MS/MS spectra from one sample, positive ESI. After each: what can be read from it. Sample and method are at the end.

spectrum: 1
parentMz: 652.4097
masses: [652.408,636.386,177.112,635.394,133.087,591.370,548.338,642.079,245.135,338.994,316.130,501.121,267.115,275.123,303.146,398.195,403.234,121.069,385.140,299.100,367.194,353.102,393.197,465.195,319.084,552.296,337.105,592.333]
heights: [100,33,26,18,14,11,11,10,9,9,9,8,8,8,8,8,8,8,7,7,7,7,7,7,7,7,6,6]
Ion formula probably C28H62NO15+. A better scan would help confirm this. RT = 176 s

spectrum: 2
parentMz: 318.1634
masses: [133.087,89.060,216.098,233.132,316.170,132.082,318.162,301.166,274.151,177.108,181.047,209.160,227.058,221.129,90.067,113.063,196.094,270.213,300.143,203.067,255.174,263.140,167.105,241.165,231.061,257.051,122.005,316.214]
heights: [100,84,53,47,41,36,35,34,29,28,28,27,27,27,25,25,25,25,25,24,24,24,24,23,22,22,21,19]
Fragments with one fitting formula: 89.060 C4H9O2+. Possible markers: 89.060 (polyethylene glycol unit). Formula: undetermined. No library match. RT = 177 s

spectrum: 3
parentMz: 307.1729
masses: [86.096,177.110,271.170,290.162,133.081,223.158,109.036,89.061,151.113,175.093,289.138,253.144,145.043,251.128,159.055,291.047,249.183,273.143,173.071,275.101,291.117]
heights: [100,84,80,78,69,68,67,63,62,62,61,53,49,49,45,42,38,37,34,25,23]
Fragments with one fitting formula: 151.113 C10H15O+, 86.096 C5H12N+. Possible markers: 86.096 (leucine or isoleucine immonium). Formula: undetermined. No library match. RT = 177 s

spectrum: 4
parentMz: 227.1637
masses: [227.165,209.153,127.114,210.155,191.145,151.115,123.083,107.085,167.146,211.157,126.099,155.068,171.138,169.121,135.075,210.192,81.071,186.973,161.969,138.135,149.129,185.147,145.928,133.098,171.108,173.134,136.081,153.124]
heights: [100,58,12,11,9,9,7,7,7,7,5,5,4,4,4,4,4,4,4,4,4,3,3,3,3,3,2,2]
C13H23O3+; most likely C13H22O3 as [M+H]+. No structure assigned. RT = 179 s.
Peaks:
  m/z 81.071 C6H9+
  m/z 107.085 C8H11+
  m/z 169.121 C10H17O2+
  m/z 171.138 C10H19O2+
  m/z 209.153 C13H21O2+
  m/z 227.165 C13H23O3+ precursor

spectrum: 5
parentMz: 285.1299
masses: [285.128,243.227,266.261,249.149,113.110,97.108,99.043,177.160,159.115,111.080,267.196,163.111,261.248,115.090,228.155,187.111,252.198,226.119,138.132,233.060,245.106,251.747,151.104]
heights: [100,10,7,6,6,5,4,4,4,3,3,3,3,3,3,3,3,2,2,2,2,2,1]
Ion formula probably C12H22NaO6+. This ion alone may not settle the call. RT = 179 s

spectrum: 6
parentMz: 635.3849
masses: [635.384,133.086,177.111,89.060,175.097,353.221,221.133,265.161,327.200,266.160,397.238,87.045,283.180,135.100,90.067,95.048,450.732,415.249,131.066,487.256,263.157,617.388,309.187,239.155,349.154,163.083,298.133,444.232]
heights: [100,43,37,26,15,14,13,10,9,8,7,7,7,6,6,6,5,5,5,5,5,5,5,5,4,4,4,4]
Tentatively HO-PEG14-OH, OCCOCCOCCOCCOCCOCCOCCOCCOCCOCCOCCOCCOCCOCCO (C28H58O15, [M+H]+). Likely class: Organooxygen compounds. RT = 180 s.
Chance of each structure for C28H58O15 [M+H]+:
  HO-PEG14-OH, OCCOCCOCCOCCOCCOCCOCCOCCOCCOCCOCCOCCOCCOCCO 0.62
  none of these 0.38
Peaks:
  m/z 87.045 C4H7O2+
  m/z 89.060 C4H9O2+
  m/z 95.048 C6H7O+
  m/z 133.086 C6H13O3+
  m/z 175.097 C8H15O4+
  m/z 177.111 C8H17O4+
  m/z 221.133 C17H17+
  m/z 309.187 C21H25O2+
  m/z 327.200 C14H31O8+
  m/z 635.384 C28H59O15+ precursor

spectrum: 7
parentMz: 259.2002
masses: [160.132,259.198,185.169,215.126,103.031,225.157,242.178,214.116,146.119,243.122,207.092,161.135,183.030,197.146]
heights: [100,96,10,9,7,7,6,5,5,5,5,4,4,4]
Candidate ion formulas, none certain: C13H27N2O3+, score 0.09. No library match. RT = 181 s

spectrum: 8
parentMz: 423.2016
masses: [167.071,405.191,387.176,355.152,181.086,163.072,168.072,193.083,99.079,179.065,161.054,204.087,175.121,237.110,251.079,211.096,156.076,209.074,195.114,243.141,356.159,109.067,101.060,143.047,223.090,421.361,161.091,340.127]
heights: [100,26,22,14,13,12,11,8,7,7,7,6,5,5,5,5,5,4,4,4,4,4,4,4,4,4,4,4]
C22H31O8+; most likely C22H30O8 as [M+H]+. No structure assigned. A better scan would help confirm this. RT = 181 s.
Chance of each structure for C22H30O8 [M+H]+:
  5,5'-Dimethoxysecoisolariciresinol, COc1cc(CC(CO)C(CO)Cc2cc(OC)c(O)c(OC)c2)cc(OC)c1O 0.26
  1,4-bis(3,4,5-trimethoxyphenyl)butane-1,4-diol, COc1cc(C(O)CCC(O)c2cc(OC)c(OC)c(OC)c2)cc(OC)c1OC 0.06
  none of these 0.68
Peaks:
  m/z 99.079 C6H11O+
  m/z 101.060 C5H9O2+
  m/z 167.071 C9H11O3+
  m/z 181.086 C10H13O3+
  m/z 211.096 C11H15O4+
  m/z 237.110 C13H17O4+
  m/z 355.152 C21H23O5+
  m/z 405.191 C22H29O7+

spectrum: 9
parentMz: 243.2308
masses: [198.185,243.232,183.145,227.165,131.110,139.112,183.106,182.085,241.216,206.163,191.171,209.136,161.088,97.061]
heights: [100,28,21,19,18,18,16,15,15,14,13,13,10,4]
Ion formula probably C15H31O2+. Some main peaks are unassigned, so the spectrum may be mixed. RT = 183 s

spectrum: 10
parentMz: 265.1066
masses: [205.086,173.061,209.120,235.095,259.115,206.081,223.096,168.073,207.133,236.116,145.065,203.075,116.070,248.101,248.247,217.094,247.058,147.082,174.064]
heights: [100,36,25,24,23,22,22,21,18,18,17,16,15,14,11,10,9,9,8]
Ion formula probably C14H17O5+. RT = 183 s.
Chance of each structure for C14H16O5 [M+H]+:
  COC(=O)C1CC(=O)c2c(cc(OC)cc2OC)C1 0.13
  Arundinone A, COc1ccc(COC(C)=O)c2c1C(=O)OC(C)C2 0.03
  none of these 0.84
Peaks:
  m/z 145.065 C10H9O+
  m/z 173.061 C11H9O2+
  m/z 205.086 C12H13O3+
  m/z 223.096 C12H15O4+
  m/z 235.095 C13H15O4+

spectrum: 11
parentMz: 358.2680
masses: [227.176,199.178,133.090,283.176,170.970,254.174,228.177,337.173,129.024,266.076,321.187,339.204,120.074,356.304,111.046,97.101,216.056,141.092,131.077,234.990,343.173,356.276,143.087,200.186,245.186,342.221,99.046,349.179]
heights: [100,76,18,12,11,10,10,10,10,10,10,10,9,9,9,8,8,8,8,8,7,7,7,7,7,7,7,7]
Ion formula probably C18H36N3O4+. A better scan would help confirm this. RT = 183 s

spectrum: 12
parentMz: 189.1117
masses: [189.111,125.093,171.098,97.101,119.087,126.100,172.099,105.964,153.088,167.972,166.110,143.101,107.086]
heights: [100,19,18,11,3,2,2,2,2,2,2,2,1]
Composition C9H17O4+; not identified further. A better scan would help confirm this. RT = 185 s

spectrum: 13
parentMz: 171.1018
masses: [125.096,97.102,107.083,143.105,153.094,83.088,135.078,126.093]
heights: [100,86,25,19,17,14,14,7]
C9H15O3+; most likely C9H14O3 as [M+H]+. No structure assigned. A better scan would help confirm this. RT = 185 s.
Peaks:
  m/z 97.102 C7H13+
  m/z 125.096 C8H13O+

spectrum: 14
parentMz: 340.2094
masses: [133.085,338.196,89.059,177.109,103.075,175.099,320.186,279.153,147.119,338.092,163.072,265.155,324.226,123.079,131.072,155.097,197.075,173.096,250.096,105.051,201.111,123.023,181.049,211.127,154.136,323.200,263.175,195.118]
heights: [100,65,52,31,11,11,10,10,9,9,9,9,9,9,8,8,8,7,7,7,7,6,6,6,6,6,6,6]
Ion formula probably C18H30NO5+. A better scan would help confirm this. RT = 185 s.
Peaks:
  m/z 103.075 C5H11O2+
  m/z 123.079 C8H11O+
  m/z 173.096 C12H13O+
  m/z 181.049 C9H9O4+
  m/z 201.111 C10H17O4+

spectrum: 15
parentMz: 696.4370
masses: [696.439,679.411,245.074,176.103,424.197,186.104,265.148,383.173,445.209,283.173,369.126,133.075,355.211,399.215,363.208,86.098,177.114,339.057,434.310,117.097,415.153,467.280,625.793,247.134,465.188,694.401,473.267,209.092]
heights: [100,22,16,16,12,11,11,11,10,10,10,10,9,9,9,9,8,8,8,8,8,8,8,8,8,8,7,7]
Composition C30H66NO16+; not identified further. A better scan would help confirm this. RT = 186 s

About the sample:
Species: Homo sapiens
Mass spectrometer: maXis
Preparation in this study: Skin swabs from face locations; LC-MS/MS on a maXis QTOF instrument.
Sample: treatment: Colgate facial cleanser; material: facial skin swab; time: day 14, 4 hours after use
Project: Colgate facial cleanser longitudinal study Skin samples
Keywords: Facial cleanser, skin, temporal
MassIVE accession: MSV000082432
